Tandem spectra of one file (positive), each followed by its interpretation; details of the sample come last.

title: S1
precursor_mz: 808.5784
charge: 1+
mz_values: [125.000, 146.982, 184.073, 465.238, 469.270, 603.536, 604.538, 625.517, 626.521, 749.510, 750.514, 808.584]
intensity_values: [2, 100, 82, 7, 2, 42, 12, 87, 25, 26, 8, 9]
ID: Losses from the precursor: C3H9N to 749.510. Tentatively the lipid PC 36:2 (C44H84NO8P, [M+Na]+). This scan alone may not settle the call. (p = 0.61). Eluted at 20.9 min.

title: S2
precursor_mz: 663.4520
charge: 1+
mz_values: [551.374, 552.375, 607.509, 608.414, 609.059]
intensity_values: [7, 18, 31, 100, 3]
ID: Likely Tris(2,4-di-tert-butylphenyl)phosphate, CC(C)(C)c1ccc(OP(=O)(Oc2ccc(C(C)(C)C)cc2C(C)(C)C)Oc2ccc(C(C)(C)C)cc2C(C)(C)C)c(C(C)(C)C)c1 (C42H63O4P, [M+H]+). This scan alone may not settle the call. (p = 0.78). Eluted at 21.0 min.
Possible structures for C42H63O4P [M+H]+ (probability): Tris(2,4-di-tert-butylphenyl)phosphate, CC(C)(C)c1ccc(OP(=O)(Oc2ccc(C(C)(C)C)cc2C(C)(C)C)Oc2ccc(C(C)(C)C)cc2C(C)(C)C)c(C(C)(C)C)c1 0.78; not listed 0.22

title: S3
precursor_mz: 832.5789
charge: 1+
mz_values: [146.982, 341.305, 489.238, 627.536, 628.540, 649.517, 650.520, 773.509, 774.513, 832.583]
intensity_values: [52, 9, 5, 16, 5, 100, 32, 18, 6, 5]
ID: Losses from the precursor: C3H9N to 773.509. The ion is C46H84NNaO8P+. Class: Glycerophospholipids. (p = 0.91). Eluted at 20.5 min.

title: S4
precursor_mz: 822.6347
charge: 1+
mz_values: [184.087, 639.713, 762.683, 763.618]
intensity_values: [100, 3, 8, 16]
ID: Best ion formula, uncertain: C48H89NO7P+. This scan alone may not settle the call. (p = 0.79). Eluted at 21.8 min.

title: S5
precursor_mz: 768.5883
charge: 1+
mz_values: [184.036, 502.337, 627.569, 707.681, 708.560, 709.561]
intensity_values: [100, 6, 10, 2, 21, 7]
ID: Losses from the precursor: C2H8NO4P to 627.569. Tentatively the lipid PC O-36:4 (C44H82NO7P, [M+H]+). (p = 0.63). Eluted at 20.0 min.

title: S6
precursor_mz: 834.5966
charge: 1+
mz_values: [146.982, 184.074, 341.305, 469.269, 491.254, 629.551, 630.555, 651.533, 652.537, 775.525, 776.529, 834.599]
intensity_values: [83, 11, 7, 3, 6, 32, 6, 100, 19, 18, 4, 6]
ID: Losses from the precursor: C3H9N to 775.525. Best ion formula, uncertain: C46H86NNaO8P+. (p = 0.59). Eluted at 21.4 min.

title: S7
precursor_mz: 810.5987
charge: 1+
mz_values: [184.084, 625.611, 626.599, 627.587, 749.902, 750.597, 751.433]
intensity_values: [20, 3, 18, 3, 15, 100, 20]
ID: Best ion formula, uncertain: C46H85NO8P+. Eluted at 20.8 min.

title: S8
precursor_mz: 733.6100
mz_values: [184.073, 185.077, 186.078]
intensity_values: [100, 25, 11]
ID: Best ion formula, uncertain: C41H84N2O6P+. What was isolated is the M+2 isotope of that ion. (p = 0.52). Eluted at 20.2 min.

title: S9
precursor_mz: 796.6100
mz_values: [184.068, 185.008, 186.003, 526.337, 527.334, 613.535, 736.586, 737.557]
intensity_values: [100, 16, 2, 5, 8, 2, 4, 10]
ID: Best ion formula, uncertain: C46H85NO7P+. What was isolated is the M+2 isotope of that ion. Eluted at 21.3 min.

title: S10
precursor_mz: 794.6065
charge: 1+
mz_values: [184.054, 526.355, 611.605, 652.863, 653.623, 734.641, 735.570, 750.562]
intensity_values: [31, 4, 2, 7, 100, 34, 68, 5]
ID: Best ion formula, uncertain: C46H85NO7P+. Class: Glycerophospholipids. This scan alone may not settle the call. (p = 0.86). Eluted at 21.5 min.

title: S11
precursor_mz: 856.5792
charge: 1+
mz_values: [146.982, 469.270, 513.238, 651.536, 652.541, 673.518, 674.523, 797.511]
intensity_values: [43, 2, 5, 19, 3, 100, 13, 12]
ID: Losses from the precursor: C3H9N to 797.511. Tentatively the lipid PC 40:6 (C48H84NO8P, [M+Na]+). (p = 0.61). Eluted at 20.1 min.

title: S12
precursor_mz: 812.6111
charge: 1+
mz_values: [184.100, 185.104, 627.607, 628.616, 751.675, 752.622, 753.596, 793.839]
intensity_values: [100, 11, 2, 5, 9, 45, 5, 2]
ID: Tentatively the lipid PC 36:0 (C44H88NO8P, [M+Na]+). (p = 0.55). Eluted at 20.8 min.

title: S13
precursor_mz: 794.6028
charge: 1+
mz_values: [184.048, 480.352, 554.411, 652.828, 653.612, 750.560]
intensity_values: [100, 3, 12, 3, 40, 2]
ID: Best ion formula, uncertain: C46H85NO7P+. Some main peaks are unassigned, so the spectrum may be mixed. Eluted at 20.9 min.

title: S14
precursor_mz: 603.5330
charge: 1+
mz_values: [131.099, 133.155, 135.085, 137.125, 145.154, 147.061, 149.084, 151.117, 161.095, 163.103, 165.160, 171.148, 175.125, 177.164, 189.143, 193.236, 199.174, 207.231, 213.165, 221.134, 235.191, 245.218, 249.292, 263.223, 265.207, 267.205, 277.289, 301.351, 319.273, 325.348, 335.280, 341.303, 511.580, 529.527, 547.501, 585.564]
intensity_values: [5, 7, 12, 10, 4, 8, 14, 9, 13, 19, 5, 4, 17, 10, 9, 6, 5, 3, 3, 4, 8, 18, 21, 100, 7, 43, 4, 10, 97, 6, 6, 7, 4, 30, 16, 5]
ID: Best ion formula, uncertain: C39H71O4+. This scan alone may not settle the call. Eluted at 21.2 min.

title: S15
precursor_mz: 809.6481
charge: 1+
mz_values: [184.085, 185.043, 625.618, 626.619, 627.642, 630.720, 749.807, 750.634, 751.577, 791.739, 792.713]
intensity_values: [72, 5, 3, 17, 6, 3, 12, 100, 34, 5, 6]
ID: Best ion formula, uncertain: C47H90N2O6P+. This scan alone may not settle the call. Eluted at 21.0 min.

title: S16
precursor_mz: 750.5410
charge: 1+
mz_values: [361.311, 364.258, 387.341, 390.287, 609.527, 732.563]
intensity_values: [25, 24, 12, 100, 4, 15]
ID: The ion is C43H77NO7P+. This scan alone may not settle the call. (p = 0.94). Eluted at 20.2 min.

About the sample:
Acquired on: LTQ Velos ETD
Study design: Plasma lipidomics (LC-MS/MS) of people in a rare undiagnosed disease network, their relatives and a reference population without known metabolic disease. The design supports comparing patient and family samples against reference individuals, with blanks and NIST plasma QCs monitoring data quality.
Run type: pooled QC
Method: LC-MS/MS lipidomics positive mode
Study: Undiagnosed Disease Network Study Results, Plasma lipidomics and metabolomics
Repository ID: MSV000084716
